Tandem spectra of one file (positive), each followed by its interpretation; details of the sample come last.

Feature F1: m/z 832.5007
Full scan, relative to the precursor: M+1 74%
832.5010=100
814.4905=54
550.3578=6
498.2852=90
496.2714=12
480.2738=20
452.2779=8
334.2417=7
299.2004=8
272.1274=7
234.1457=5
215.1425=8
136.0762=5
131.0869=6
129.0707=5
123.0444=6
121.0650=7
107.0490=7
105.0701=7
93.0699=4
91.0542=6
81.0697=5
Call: Precursor loses H2O to 814.4905. Fragments with one fitting formula: 136.0762 C8H10NO+, 123.0444 C7H7O2+, 121.0650 C8H9O+, 107.0490 C7H7O+, 105.0701 C8H9+, 93.0699 C7H9+, 91.0542 C7H7+, 81.0697 C6H9+. tR 813 s. Collision energy 32.

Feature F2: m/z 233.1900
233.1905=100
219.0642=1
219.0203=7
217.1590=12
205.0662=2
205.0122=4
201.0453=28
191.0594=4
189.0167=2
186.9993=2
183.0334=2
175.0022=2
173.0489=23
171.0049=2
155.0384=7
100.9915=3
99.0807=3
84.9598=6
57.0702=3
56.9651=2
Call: Fragments with one fitting formula: 99.0807 C6H11O+, 57.0702 C4H9+. The spectrum may be mixed. tR 813 s. Collision energy 32.

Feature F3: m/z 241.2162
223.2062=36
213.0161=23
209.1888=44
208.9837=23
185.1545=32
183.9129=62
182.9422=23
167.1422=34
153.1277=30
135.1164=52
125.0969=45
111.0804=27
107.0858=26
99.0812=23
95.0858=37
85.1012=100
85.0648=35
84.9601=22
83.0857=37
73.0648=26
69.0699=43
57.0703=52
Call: Ion C15H29O2+, likely [M+H]+ of C15H28O2; structure open. Estimated probability 0.89. The spectrum may be mixed. tR 813 s. Collision energy 32.
Peaks: 57.0703: C4H9+; 69.0699: C5H9+; 73.0648: C4H9O+; 83.0857: C6H11+; 85.0648: C5H9O+; 85.1012: C6H13+; 95.0858: C7H11+; 99.0812: C6H11O+; 107.0858: C8H11+; 111.0804: C7H11O+; 125.0969: C8H13O+; 153.1277: C10H17O+; 167.1422: C11H19O+; 185.1545: C11H21O2+; 223.2062: C15H27O+

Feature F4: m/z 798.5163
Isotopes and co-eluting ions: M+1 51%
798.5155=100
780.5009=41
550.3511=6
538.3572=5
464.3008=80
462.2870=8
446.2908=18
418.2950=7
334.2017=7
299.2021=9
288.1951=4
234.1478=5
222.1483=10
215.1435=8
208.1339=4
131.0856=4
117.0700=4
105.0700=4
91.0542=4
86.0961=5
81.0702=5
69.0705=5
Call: Fragments with one fitting formula: 131.0856 C10H11+, 117.0700 C9H9+, 105.0700 C8H9+, 91.0542 C7H7+, 86.0961 C5H12N+, 81.0702 C6H9+, 69.0705 C5H9+. tR 813 s. Collision energy 32.

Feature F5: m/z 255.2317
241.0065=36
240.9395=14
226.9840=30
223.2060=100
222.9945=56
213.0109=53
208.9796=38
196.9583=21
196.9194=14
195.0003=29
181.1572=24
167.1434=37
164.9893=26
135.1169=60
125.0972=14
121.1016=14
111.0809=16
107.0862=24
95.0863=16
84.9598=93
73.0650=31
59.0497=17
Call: Composition C16H31O2+; not identified further. This scan alone may not settle the call. The spectrum may be mixed. tR 813 s. Collision energy 32.

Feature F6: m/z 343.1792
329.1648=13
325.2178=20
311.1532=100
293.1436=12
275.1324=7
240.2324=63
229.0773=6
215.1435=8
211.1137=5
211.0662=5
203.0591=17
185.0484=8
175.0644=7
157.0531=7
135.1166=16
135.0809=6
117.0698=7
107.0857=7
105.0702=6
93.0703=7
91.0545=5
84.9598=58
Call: Precursor loses CH4O to 311.1532. Fragments with one fitting formula: 135.1166 C10H15+, 135.0809 C9H11O+, 117.0698 C9H9+, 107.0857 C8H11+, 105.0702 C8H9+, 93.0703 C7H9+. The spectrum may be mixed. tR 813 s. Collision energy 32.

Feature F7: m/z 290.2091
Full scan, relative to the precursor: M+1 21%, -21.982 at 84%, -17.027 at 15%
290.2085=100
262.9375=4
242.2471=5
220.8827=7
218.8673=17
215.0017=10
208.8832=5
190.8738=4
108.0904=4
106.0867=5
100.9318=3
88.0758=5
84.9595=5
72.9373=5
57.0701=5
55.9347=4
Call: Composition C16H29NNaO2+; not identified further. Another ion of the same compound would help confirm this. tR 813 s. Collision energy 32.

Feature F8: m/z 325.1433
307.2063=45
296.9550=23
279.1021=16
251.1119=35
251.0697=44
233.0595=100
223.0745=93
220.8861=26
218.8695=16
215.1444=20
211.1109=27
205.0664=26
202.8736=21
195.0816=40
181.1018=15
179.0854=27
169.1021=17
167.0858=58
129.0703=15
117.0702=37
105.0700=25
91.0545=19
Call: Ion C20H21O4+, likely [M+H]+ of C20H20O4; structure open. The spectrum may be mixed. tR 814 s. Collision energy 32.

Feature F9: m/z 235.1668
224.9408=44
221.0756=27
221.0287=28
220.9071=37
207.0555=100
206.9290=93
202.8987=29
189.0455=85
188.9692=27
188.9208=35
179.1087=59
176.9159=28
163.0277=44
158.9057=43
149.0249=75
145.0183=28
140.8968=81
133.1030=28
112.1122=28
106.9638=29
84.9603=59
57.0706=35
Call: Fragments with one fitting formula: 112.1122 C7H14N+. The spectrum may be mixed. tR 816 s. Collision energy 32.

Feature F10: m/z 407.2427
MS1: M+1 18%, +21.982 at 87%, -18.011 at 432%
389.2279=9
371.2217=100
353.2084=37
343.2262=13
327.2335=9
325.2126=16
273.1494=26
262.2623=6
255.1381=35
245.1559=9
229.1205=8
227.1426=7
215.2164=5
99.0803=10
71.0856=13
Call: Ion C23H35O6+, likely [M+H]+ of C23H34O6; structure open. Estimated probability 0.86. tR 816 s. Collision energy 32.
Peaks: 71.0856: C5H11+; 99.0803: C6H11O+; 227.1426: C16H19O+; 273.1494: C17H21O3+; 343.2262: C22H31O3+; 371.2217: C23H31O4+

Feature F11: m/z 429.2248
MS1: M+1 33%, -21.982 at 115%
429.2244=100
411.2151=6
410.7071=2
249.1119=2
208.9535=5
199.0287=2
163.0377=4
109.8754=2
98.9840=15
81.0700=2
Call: Tentative composition C23H34NaO6+. Another ion of the same compound would help confirm this. Estimated probability 0.78. tR 816 s. Collision energy 32.
Peaks: 81.0700: C6H9+; 163.0377: C7H8NaO3+; 249.1119: C14H17O4+; 411.2151: C23H32NaO5+; 429.2244: C23H34NaO6+ (precursor)

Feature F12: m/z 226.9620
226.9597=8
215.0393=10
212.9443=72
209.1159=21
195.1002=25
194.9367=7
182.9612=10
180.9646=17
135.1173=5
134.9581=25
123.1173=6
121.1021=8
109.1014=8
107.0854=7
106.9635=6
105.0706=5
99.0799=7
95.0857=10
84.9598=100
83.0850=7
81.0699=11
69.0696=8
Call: No annotation. The spectrum may be mixed. tR 816 s. Collision energy 32.

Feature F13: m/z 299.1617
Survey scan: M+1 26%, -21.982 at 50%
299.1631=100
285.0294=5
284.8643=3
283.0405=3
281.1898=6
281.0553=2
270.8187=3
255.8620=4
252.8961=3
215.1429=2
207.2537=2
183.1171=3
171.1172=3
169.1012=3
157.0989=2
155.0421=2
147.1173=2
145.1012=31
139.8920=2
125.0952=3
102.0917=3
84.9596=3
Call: Composition C17H24NaO3+; not identified further. This scan alone may not settle the call. Estimated probability 0.90. tR 817 s. Collision energy 32.
Structure candidates for C17H24O3 [M+Na]+, most likely first: cyclandelate, CC1CC(OC(=O)C(O)c2ccccc2)CC(C)(C)C1 (24%); other (76%)
Peaks: 145.1012: C11H13+; 147.1173: C11H15+; 169.1012: C13H13+; 171.1172: C13H15+; 183.1171: C14H15+; 215.1429: C15H19O+; 299.1631: C17H24NaO3+ (precursor)

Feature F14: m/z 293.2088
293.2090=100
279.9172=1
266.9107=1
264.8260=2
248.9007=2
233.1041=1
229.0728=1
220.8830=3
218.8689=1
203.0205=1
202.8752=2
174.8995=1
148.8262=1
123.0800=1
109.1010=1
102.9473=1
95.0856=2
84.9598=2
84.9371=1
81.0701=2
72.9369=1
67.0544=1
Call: Reads as inorganic or metal-containing ion. This scan alone may not settle the call. Estimated probability 0.78. The spectrum may be mixed. tR 817 s. Collision energy 32.

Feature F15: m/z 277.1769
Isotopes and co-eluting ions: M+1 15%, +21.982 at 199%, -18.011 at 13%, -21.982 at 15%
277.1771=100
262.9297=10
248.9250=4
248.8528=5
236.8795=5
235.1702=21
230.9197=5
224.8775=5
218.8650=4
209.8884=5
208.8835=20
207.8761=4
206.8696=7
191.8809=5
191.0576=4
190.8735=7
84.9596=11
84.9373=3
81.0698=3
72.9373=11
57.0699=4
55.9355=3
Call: Reads as inorganic or metal-containing ion. Estimated probability 0.80. tR 817 s. Collision energy 32.

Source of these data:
Source: Homo sapiens
Acquired on: Thermo Q Exactive HF-X Orbitrap
Material: seminal plasma
Clinical group: low semen quality
Birth outcome: Not-live birth
Run details: seminal quality: LSQ; chromatography: Reversed phase; Acquity UPLC HSS T3 C18 (100 x 2.1mm, 1.8um)
Dataset: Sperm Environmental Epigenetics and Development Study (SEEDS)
